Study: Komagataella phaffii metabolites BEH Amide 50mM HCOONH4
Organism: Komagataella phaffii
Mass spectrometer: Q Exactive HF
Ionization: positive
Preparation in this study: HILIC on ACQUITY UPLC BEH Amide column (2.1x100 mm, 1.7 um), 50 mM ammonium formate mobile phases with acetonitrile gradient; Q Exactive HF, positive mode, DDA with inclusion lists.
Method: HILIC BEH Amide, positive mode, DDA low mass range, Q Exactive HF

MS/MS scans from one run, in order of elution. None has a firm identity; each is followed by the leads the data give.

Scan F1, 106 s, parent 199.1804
199.1805 [1.00] = C11H23N2O+ precursor; 196.8838 [0.01]; 182.1540 [0.19] = C11H20NO+ loss of NH3; 126.0913 [0.51] = C7H12NO+ loss of C4H11N; 123.1168 [0.29] = C9H15+ loss of C2H8N2O; 100.0757 [0.02]; 84.0808 [0.07] = C5H10N+ tetrahydropyridinium (piperidine type); 80.0510 [0.01]; 74.0964 [0.07] = C4H12N+ loss of C7H11NO; 71.9529 [0.01]; 58.0653 [0.16] = C3H8N+ loss of C8H15NO
Annotation?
Likely N-(2,2,6,6-tetramethylpiperidin-4-yl)acetamide, CC(=O)NC1CC(C)(C)NC(C)(C)C1 (C11H22N2O, [M+H]+). Confidence 0.75.
Structure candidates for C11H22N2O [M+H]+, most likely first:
  N-(2,2,6,6-tetramethylpiperidin-4-yl)acetamide, CC(=O)NC1CC(C)(C)NC(C)(C)C1 75%
  none of these 25%

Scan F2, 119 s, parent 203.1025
173.8772 [0.04]; 161.0919 [0.08] = C6H13N2O3+ loss of C2H2O; 134.9144 [0.03]; 129.8682 [0.03]; 122.0190 [0.04]; 114.0550 [0.68] = C5H8NO2+ loss of C3H7NO2; 106.0223 [0.03]; 102.0914 [0.03]; 98.0926 [0.03]; 90.0550 [0.42] = C3H8NO2+ loss of C5H7NO2; 86.0600 [1.00] = C4H8NO+ loss of C4H7NO3; 67.0779 [0.03]; 67.0542 [0.03]; 59.9261 [0.03]; 52.9344 [0.03]; 51.9453 [0.03]
Annotation?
[M+H]+ of C8H14N2O4; a weak lead is 2-[[(2S)-2-acetamidopropanoyl]amino]propanoic acid, CC(=O)NC(C)C(=O)NC(C)C(=O)O or something close to it. Confidence 0.50.
Structure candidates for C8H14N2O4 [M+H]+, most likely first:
  2-[[(2S)-2-acetamidopropanoyl]amino]propanoic acid, CC(=O)NC(C)C(=O)NC(C)C(=O)O 50%
  none of these 50%

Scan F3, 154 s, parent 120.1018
120.1019 [1.00] = C5H14NO2+ precursor; 115.9525 [0.02]; 102.0913 [0.67] = C5H12NO+ loss of H2O; 84.0808 [0.02]; 80.9246 [0.02]; 76.0756 [0.05] = C3H10NO+ loss of C2H4O; 67.0410 [0.02]; 65.9710 [0.02]; 58.0653 [0.39] = C3H8N+ loss of C2H6O2
Which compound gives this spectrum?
Likely Methyldiethanolamine, CN(CCO)CCO (C5H13NO2, [M+H]+). Likely class: Organonitrogen compounds. Confidence 0.70.
Structure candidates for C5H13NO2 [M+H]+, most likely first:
  Methyldiethanolamine, CN(CCO)CCO 70%
  none of these 30%

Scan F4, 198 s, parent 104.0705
104.0705 [0.07] = C4H10NO2+ precursor; 87.0440 [1.00] = C4H7O2+ loss of NH3; 86.0600 [0.28] = C4H8NO+ loss of H2O; 82.1100 [0.02]; 69.0335 [0.25] = C4H5O+ loss of H2O + NH3; 68.0494 [0.02]; 65.0194 [0.02]; 62.0227 [0.02]; 57.9832 [0.02]; 57.9041 [0.02]
Which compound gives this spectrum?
Likely gamma-Aminobutyric acid, NCCCC(=O)O (C4H9NO2, [M+H]+). Confidence 0.75.
Structure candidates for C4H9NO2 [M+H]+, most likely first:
  gamma-Aminobutyric acid, NCCCC(=O)O 75%
  none of these 25%

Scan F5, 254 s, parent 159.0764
159.0764 [0.09] = C6H11N2O3+ precursor; 143.8484 [0.01]; 141.0658 [1.00] = C6H9N2O2+ loss of H2O; 123.0552 [0.73] = C6H7N2O+ loss of 2 H2O; 111.0553 [0.68] = C5H7N2O+ loss of CH4O2; 95.0603 [0.17] = C5H7N2+ loss of CH2O2 + H2O; 82.0525 [0.03]; 81.0447 [0.11] = C4H5N2+ loss of C2H6O3; 75.9468 [0.01]; 71.9882 [0.01]; 69.9483 [0.01]; 67.9345 [0.01]; 57.9476 [0.01]
Annotation?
Likely 1-(1H-imidazol-4-yl)propane-1,2,3-triol, OCC(O)C(O)c1c[nH]cn1 (C6H10N2O3, [M+H]+). Likely class: Azoles. Confidence 0.75.
Structure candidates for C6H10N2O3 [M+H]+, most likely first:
  1-(1H-imidazol-4-yl)propane-1,2,3-triol, OCC(O)C(O)c1c[nH]cn1 75%
  none of these 25%

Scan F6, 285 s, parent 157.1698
157.1699 [1.00] = C9H21N2+ precursor; 140.1433 [0.79] = C9H18N+ loss of NH3; 84.0808 [0.02]; 83.0855 [0.01]; 69.9789 [0.01]; 58.0653 [0.37] = C3H8N+ loss of C6H13N
Identity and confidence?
Tentatively 4-Amino-2,2,6,6-tetramethylpyridine, CC1(C)CC(N)CC(C)(C)N1 (C9H20N2, [M+H]+). Confidence 0.64.
Structure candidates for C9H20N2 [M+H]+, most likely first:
  4-Amino-2,2,6,6-tetramethylpyridine, CC1(C)CC(N)CC(C)(C)N1 64%
  none of these 36%

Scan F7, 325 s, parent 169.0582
169.0582 [0.15] = C5H10N2NaO3+ precursor; 152.0318 [0.47] = C5H7NNaO3+ loss of NH3; 151.0478 [1.00] = C5H8N2NaO2+ loss of H2O; 132.9983 [0.07]; 118.9790 [0.06]; 112.9287 [0.06]; 108.9117 [0.06]; 79.0988 [0.07]; 78.9817 [0.07]; 75.9208 [0.07]; 69.9976 [0.06]; 69.9826 [0.06]; 69.8985 [0.09]; 66.9993 [0.07]; 64.8877 [0.08]; 63.0105 [0.05]; 61.0340 [0.05]; 58.0561 [0.06]; 57.0859 [0.06]; 52.9760 [0.06]
Best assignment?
[M+Na]+ of C5H10N2O3; a weak lead is Glutamine, NC(=O)CCC(N)C(=O)O or something close to it. Confidence 0.57.
Structure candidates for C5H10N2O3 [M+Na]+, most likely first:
  Glutamine, NC(=O)CCC(N)C(=O)O 33%
  none of these 67%

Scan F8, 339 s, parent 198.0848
198.0850 [1.00] = C6H13N3NaO3+ precursor; 196.1015 [0.05]; 195.9512 [0.05]; 181.0583 [0.47] = C6H10N2NaO3+ loss of NH3; 171.0820 [0.05]; 155.0789 [0.20] = C5H12N2NaO2+ loss of HNCO; 153.0634 [0.99] = C5H10N2NaO2+ loss of CH3NO; 151.8450 [0.04]; 150.0456 [0.04]; 143.9708 [0.04]; 138.0526 [0.71] = C5H9NNaO2+ loss of CH4N2O; 94.1141 [0.04]; 91.0541 [0.08]; 90.1078 [0.05]; 79.9924 [0.06]; 76.0054 [0.06]; 64.9621 [0.05]; 62.0014 [0.04]
Which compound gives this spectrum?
Likely Citrulline, NC(=O)NCCCC(N)C(=O)O (C6H13N3O3, [M+Na]+). Confidence 0.86.
Structure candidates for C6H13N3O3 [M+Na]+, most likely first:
  Citrulline, NC(=O)NCCCC(N)C(=O)O 86%
  none of these 14%

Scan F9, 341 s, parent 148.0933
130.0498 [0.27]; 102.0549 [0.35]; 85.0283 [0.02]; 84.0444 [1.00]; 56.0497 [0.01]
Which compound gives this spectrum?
No confident match or formula.

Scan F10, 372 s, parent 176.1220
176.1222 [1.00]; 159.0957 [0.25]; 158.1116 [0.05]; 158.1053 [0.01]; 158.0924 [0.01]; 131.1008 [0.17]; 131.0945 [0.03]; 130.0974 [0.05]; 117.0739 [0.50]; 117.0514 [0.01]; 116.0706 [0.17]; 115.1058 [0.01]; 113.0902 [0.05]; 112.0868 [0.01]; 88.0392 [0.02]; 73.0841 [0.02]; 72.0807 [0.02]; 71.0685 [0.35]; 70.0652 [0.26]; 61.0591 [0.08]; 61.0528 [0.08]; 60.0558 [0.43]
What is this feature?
Ion formula C6H15N4O2+; adduct and structure open. What was isolated is the M+1 isotope of that ion.

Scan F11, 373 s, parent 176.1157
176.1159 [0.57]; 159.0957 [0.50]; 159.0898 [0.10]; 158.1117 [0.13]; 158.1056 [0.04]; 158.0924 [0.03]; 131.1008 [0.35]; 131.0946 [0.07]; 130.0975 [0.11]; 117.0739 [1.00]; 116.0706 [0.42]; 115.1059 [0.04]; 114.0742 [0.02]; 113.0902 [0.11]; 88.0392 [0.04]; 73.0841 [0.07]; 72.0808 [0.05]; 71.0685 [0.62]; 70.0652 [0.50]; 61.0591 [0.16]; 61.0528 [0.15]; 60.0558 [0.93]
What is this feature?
Neutral losses: NH3 to 159.0898. By mass alone: 130.0975 C5H12N3O+, 116.0706 C5H10NO2+, 70.0652 C4H8N+. Possible markers: 70.0652 (proline immonium).
